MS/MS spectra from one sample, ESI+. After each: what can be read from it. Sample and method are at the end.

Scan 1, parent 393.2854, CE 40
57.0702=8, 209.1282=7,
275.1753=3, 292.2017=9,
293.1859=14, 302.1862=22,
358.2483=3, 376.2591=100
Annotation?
Tentatively CC(C)(C)C(=O)Nc1cc(NC(=O)C(C)(C)C)cc(NC(=O)C(C)(C)C)c1 (C21H33N3O3, [M+NH4]+). Likely class: Benzene and substituted derivatives. RT 3.7 min.
Ranked candidates for C21H33N3O3 [M+NH4]+: CC(C)(C)C(=O)Nc1cc(NC(=O)C(C)(C)C)cc(NC(=O)C(C)(C)C)c1 0.65 | N-[3,5-bis(2-methylbutanoylamino)phenyl]-2-methylbutanamide, CCC(C)C(=O)Nc1cc(NC(=O)C(C)CC)cc(NC(=O)C(C)CC)c1 0.05 | other 0.30
Peak formulas, by exact mass: 57.0702: C4H9+ | 209.1282: C11H17N2O2+ (C10H20N2O lost) | 292.2017: C16H26N3O2+ (C5H11NO lost) | 293.1859: C16H25N2O3+ (C5H12N2 lost) | 376.2591: C21H34N3O3+ (NH3 lost)

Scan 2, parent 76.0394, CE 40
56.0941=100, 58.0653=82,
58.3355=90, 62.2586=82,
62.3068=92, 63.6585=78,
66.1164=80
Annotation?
Best ion formula, uncertain: C2H6NO2+. A better scan would help confirm this. Much of the strong signal is not assigned to this ion. RT 3.8 min.

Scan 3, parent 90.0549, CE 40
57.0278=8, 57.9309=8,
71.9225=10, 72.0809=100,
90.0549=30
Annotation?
Best ion formula, uncertain: C3H8NO2+. Much of the strong signal is not assigned to this ion. RT 3.2 min.

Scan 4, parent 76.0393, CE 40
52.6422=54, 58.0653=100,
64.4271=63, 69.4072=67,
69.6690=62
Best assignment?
Best ion formula, uncertain: C2H6NO2+. A better scan would help confirm this. Much of the strong signal is not assigned to this ion. RT 4.2 min.

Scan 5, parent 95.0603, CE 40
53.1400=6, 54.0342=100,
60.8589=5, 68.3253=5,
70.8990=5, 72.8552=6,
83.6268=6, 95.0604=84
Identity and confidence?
Composition C5H7N2+; not identified further. A better scan would help confirm this. RT 3.3 min.
Peak formulas, by exact mass: 54.0342: C3H4N+ (C2H3N lost) | 95.0604: C5H7N2+ precursor

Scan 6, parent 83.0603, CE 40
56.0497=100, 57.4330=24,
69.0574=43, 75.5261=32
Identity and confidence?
Ion C4H7N2+, likely [M+H]+ of C4H6N2; structure open. A better scan would help confirm this. RT 3.3 min.
Ranked candidates for C4H6N2 [M+H]+: Fomepizole, Cc1cn[nH]c1 0.33 | 1-Methylimidazole, Cn1ccnc1 0.07 | 4-methylimidazole, Cc1cnc[nH]1 0.04 | other 0.56
Peak formulas, by exact mass: 56.0497: C3H6N+ (HCN lost)

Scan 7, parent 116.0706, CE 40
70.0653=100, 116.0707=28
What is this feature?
Tentatively Proline, O=C(O)C1CCCN1 (C5H9NO2, [M+H]+). Likely class: Carboxylic acids and derivatives. RT 4.2 min.
Ranked candidates for C5H9NO2 [M+H]+: Proline, O=C(O)C1CCCN1 0.59 | other 0.41
Peak formulas, by exact mass: 70.0653: C4H8N+ (CH2O2 lost) | 116.0707: C5H10NO2+ precursor

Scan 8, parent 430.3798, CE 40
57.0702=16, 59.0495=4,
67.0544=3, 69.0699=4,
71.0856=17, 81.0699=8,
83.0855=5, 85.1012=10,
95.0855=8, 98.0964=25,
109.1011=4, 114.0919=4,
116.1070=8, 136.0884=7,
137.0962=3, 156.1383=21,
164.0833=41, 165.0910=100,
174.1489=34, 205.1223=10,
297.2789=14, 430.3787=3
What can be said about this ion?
By mass alone: 174.1489 C9H20NO2+, 165.0910 C10H13O2+, 156.1383 C9H18NO+, 116.1070 C6H14NO+, 98.0964 C6H12N+, 95.0855 C7H11+, 85.1012 C6H13+, 83.0855 C6H11+, 81.0699 C6H9+, 71.0856 C5H11+, 57.0702 C4H9+. No formula scored well. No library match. The spectrum may be mixed. RT 3.5 min.

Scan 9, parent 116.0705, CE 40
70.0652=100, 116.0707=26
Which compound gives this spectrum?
Ion C5H10NO2+, likely [M+H]+ of C5H9NO2; structure open. Likely class: Carboxylic acids and derivatives. A better scan would help confirm this. RT 3.8 min.
Ranked candidates for C5H9NO2 [M+H]+: Proline, O=C(O)C1CCCN1 0.31 | other 0.69
Peak formulas, by exact mass: 70.0652: C4H8N+ (CH2O2 lost) | 116.0707: C5H10NO2+ precursor

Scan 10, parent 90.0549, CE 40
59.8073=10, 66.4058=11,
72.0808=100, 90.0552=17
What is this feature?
Best ion formula, uncertain: C3H8NO2+. A better scan would help confirm this. Much of the strong signal is not assigned to this ion. RT 3.4 min.

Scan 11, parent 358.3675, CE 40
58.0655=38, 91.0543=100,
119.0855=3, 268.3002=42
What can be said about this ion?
Best ion formula, uncertain: C22H48NO2+. RT 4.1 min.

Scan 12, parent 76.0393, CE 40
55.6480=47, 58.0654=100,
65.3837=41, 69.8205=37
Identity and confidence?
Best ion formula, uncertain: C2H6NO2+. A better scan would help confirm this. Much of the strong signal is not assigned to this ion. RT 4.0 min.

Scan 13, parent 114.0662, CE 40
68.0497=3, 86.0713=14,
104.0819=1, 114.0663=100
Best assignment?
Ion C4H8N3O+, likely [M+H]+ of C4H7N3O; structure open. RT 4.1 min.
Ranked candidates for C4H7N3O [M+H]+: Creatinine, CN1CC(=O)NC1=N 0.20 | other 0.80
Peak formulas, by exact mass: 86.0713: C3H8N3+ (CO lost) | 114.0663: C4H8N3O+ precursor

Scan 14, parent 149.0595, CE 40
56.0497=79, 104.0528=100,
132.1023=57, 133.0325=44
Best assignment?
Best ion formula, uncertain: C9H9O2+. Much of the strong signal is not assigned to this ion. RT 3.6 min.

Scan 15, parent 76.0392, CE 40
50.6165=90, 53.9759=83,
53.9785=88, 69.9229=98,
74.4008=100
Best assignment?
Best ion formula, uncertain: C2H6NO2+. Much of the strong signal is not assigned to this ion. RT 3.6 min.

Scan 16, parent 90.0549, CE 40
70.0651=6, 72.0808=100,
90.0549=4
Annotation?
Best ion formula, uncertain: C3H8NO2+. Much of the strong signal is not assigned to this ion. RT 4.0 min.

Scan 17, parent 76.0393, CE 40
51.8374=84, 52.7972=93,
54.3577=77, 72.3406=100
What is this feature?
Best ion formula, uncertain: C2H6NO2+. A better scan would help confirm this. Much of the strong signal is not assigned to this ion. RT 3.4 min.

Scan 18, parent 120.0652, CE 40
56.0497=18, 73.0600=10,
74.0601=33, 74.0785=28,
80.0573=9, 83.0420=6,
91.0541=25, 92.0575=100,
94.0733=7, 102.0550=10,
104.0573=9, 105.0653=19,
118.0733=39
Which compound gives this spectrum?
Ion C4H10NO3+, likely [M+H]+ of C4H9NO3; structure open. RT 3.7 min.

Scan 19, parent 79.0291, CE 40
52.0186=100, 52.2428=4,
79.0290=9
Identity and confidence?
Composition C4H3N2+; not identified further. A better scan would help confirm this. RT 3.3 min.
Peak formulas, by exact mass: 52.0186: C3H2N+ (HCN lost) | 79.0290: C4H3N2+ precursor

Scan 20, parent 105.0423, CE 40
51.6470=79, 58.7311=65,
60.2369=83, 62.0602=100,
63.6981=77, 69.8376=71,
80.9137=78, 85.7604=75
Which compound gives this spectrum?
Composition C4H6N2Na+; not identified further. This ion alone may not settle the call. Much of the strong signal is not assigned to this ion. RT 3.3 min.

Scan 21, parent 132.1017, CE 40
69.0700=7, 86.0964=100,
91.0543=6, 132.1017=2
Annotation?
Ion C6H14NO2+, likely [M+H]+ of C6H13NO2; structure open. RT 3.7 min.
Ranked candidates for C6H13NO2 [M+H]+: Leucine, CC(C)CC(N)C(=O)O 0.27 | Isoleucine, CCC(C)C(N)C(=O)O 0.06 | other 0.67
Peak formulas, by exact mass: 69.0700: C5H9+ (CH5NO2 lost) | 86.0964: C5H12N+ (CH2O2 lost) | 132.1017: C6H14NO2+ precursor

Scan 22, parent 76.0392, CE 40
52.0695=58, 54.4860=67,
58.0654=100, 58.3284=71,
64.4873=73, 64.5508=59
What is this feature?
Best ion formula, uncertain: C2H6NO2+. A better scan would help confirm this. Much of the strong signal is not assigned to this ion. RT 3.2 min.

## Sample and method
Source: Mus musculus
Acquired on: Thermo Q Exactive Orbitrap
This injection: treatment: arginase inhibitor CB-1158; time: 2 hours after treatment; dose: 100 mg/kg; material: tumor interstitial fluid (pancreatic ductal adenocarcinoma); chromatography: HILIC; XBridge Amide (100 x 4.6mm,3.5um)
Study: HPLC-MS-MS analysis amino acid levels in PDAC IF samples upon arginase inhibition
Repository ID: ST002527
